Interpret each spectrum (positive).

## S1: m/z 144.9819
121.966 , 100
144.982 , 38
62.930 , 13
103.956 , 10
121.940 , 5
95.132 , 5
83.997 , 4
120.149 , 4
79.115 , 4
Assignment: Reads as inorganic or metal-containing ion. Retention 13.2 min. Collision energy 30.

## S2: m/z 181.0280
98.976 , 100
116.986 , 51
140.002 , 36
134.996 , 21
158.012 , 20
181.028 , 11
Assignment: Probably not a sample metabolite as such: calcium adduct ion, CaC6H9N2O2+. Retention 13.2 min. Collision energy 30.

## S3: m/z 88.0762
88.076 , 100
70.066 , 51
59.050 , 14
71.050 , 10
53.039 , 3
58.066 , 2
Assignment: Neutral losses: NH3 to 71.050, H2O to 70.066. C4H10NO+; most likely C4H9NO as [M+H]+. No structure assigned. Retention 13.2 min. Collision energy 30.
Structure candidates for C4H9NO [M+H]+, most likely first: 3-aminobut-3-en-2-ol, C=C(N)C(C)O (0.12); 1-aminobut-3-en-1-ol, C=CCC(N)O (0.04); 2-methylazetidin-2-ol, CC1(O)CCN1 (0.04); other (0.80)

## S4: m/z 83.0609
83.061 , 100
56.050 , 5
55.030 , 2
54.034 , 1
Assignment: Neutral losses: HCN to 56.050, C2H4 to 55.030. Tentative composition C4H7N2+. Class: Azoles. Retention 13.2 min. Collision energy 30.
Structure candidates for C4H6N2 [M+H]+, most likely first: Fomepizole, Cc1cn[nH]c1 (0.32); 4-methylimidazole, Cc1cnc[nH]1 (0.12); 1-Methylimidazole, Cn1ccnc1 (0.04); 2-Methylimidazole, Cc1ncc[nH]1 (0.04); other (0.48)

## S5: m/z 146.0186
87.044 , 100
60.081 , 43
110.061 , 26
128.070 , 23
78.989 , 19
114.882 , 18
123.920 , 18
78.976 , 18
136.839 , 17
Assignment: Not annotated. The spectrum may be mixed. Retention 13.2 min. Collision energy 30.

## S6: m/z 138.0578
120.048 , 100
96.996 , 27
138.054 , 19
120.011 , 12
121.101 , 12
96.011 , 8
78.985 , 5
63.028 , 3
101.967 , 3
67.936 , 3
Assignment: Neutral losses: H2O to 120.048. Formula candidates: C4H12NO2S+, score 0.62. If right, neutral C4H11NO2S, [M+H]+. Retention 13.2 min. Collision energy 30.

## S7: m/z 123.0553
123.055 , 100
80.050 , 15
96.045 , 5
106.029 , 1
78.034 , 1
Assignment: Neutral losses: HCN to 96.045, HNCO to 80.050. [M+H]+ of C6H6N2O; best candidate, uncertain: Nicotinamide, NC(=O)c1cccnc1. Class: Pyridines and derivatives. Retention 13.2 min. Collision energy 30.
Structure candidates for C6H6N2O [M+H]+, most likely first: Nicotinamide, NC(=O)c1cccnc1 (0.65); other (0.35)

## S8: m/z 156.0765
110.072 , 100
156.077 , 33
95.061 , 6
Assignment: Neutral losses: CH2O2 to 110.072. Likely histidine, NC(Cc1c[nH]cn1)C(=O)O (C6H9N3O2, [M+H]+). Class: Carboxylic acids and derivatives. Retention 13.2 min. Collision energy 30.
Structure candidates for C6H9N3O2 [M+H]+, most likely first: histidine, NC(Cc1c[nH]cn1)C(=O)O (0.73); other (0.27)

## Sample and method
Organism: Mus musculus
Mass spectrometer: Thermo Q Exactive HF-X Orbitrap
This injection: method: HILIC positive mode; genotype: wild type; extract: acetonitrile/methanol/water 4/4/2; treatment: fed (control); material: Liver
Data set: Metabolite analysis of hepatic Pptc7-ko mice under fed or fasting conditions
